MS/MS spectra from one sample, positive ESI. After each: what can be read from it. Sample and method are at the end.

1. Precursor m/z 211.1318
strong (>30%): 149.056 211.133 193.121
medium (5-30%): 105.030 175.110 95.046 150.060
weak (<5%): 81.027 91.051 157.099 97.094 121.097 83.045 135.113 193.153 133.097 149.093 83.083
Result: The ion is C12H19O3+. A better scan would help confirm this. Some main peaks are unassigned, so the spectrum may be mixed. Observed at 214 s.

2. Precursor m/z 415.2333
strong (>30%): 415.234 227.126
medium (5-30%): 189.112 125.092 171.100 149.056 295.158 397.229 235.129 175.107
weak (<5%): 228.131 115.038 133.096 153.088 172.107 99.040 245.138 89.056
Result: Tentative composition C21H35O8+. Observed at 209 s.
Peaks: 115.038: C5H7O3+; 171.100: C9H15O3+; 189.112: C9H17O4+; 227.126: C12H19O4+; 235.129: C14H19O3+; 245.138: C12H21O5+; 415.234: C21H35O8+ precursor

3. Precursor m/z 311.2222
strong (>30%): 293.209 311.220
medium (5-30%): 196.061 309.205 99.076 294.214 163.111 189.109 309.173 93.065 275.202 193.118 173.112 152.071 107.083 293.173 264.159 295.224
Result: Tentative composition C18H31O4+. Observed at 212 s.

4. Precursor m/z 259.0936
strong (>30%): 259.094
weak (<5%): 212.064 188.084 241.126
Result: Tentative composition C13H16NaO4+. A better scan would help confirm this. Observed at 209 s.

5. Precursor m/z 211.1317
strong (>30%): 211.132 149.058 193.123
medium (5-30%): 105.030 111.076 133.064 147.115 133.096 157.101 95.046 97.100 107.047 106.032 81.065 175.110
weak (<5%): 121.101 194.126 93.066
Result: Ion C12H19O3+, likely [M+H]+ of C12H18O3; structure open. Observed at 213 s.
Peaks: 97.100: C7H13+; 121.101: C9H13+; 133.064: C9H9O+; 147.115: C11H15+; 149.058: C9H9O2+; 157.101: C12H13+; 175.110: C12H15O+; 193.123: C12H17O2+; 211.132: C12H19O3+ precursor

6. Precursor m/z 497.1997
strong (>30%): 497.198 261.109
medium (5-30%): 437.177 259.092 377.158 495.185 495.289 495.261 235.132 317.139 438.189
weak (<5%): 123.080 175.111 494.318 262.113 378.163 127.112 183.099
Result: Tentative composition C22H34NaO11+. A better scan would help confirm this. Observed at 211 s.
Peaks: 123.080: C8H11O+; 127.112: C8H15O+; 175.111: C12H15O+; 235.132: C14H19O3+; 259.092: C13H16NaO4+; 437.177: C20H30NaO9+; 497.198: C22H34NaO11+ precursor

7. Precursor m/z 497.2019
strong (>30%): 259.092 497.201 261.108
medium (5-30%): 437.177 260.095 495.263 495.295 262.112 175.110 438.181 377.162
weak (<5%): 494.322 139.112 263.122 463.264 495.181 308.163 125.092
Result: Tentative composition C22H34NaO11+. A better scan would help confirm this. Observed at 209 s.
Peaks: 259.092: C13H16NaO4+; 437.177: C20H30NaO9+; 497.201: C22H34NaO11+ precursor

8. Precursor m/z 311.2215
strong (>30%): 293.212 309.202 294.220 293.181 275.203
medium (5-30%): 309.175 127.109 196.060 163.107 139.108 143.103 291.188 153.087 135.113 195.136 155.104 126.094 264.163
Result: Tentative composition C18H31O4+. Some main peaks are unassigned, so the spectrum may be mixed. Observed at 213 s.

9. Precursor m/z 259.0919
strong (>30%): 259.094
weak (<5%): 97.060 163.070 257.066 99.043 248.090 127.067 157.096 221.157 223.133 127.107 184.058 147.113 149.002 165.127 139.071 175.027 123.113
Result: Tentative composition C13H16NaO4+. A better scan would help confirm this. Observed at 208 s.

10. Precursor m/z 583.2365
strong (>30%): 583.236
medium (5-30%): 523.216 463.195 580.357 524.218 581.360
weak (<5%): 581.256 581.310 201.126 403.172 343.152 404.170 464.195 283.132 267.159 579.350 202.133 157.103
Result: Tentative composition C26H40NaO13+. A better scan would help confirm this. Observed at 216 s.
Peaks: 267.159: C15H23O4+; 343.152: C18H24NaO5+; 403.172: C20H28NaO7+; 583.236: C26H40NaO13+ precursor

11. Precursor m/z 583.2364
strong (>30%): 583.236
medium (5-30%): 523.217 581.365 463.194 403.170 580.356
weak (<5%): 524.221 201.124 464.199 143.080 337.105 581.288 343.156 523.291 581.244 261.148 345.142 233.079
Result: Tentative composition C26H40NaO13+. Observed at 218 s.
Peaks: 201.124: C12H18NaO+; 261.148: C16H21O3+; 343.156: C13H27O10+; 403.170: C20H28NaO7+; 583.236: C26H40NaO13+ precursor

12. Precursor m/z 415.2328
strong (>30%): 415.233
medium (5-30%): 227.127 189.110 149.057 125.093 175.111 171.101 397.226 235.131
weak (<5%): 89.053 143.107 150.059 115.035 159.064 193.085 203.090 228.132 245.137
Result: Tentative composition C21H35O8+. Observed at 208 s.
Peaks: 143.107: C8H15O2+; 159.064: C7H11O4+; 171.101: C9H15O3+; 175.111: C12H15O+; 189.110: C9H17O4+; 193.085: C11H13O3+; 203.090: C9H15O5+; 227.127: C12H19O4+; 235.131: C14H19O3+; 245.137: C12H21O5+; 415.233: C21H35O8+ precursor

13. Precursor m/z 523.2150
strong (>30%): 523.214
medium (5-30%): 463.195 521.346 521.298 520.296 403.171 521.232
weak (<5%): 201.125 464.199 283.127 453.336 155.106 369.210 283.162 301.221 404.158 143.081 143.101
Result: Tentative composition C24H36NaO11+. A better scan would help confirm this. Observed at 216 s.

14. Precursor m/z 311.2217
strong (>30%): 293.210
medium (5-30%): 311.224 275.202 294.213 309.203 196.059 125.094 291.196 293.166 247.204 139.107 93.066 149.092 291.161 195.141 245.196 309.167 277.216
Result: Ion C18H31O4+, likely [M+H]+ of C18H30O4; structure open. Observed at 214 s.
Peaks: 125.094: C8H13O+; 247.204: C17H27O+; 275.202: C18H27O2+; 293.210: C18H29O3+

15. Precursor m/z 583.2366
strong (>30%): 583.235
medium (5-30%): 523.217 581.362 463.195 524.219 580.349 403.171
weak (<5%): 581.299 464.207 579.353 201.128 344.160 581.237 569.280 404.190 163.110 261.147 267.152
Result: Tentative composition C26H40NaO13+. A better scan would help confirm this. Observed at 216 s.

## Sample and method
Organism or sample type: Homo sapiens
MS platform: maXis
Study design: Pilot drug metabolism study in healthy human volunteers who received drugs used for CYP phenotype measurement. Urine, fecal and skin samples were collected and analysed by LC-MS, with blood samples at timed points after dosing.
Material: skin
Clinical group: healthy
Title: DrugMetabolism
Keywords: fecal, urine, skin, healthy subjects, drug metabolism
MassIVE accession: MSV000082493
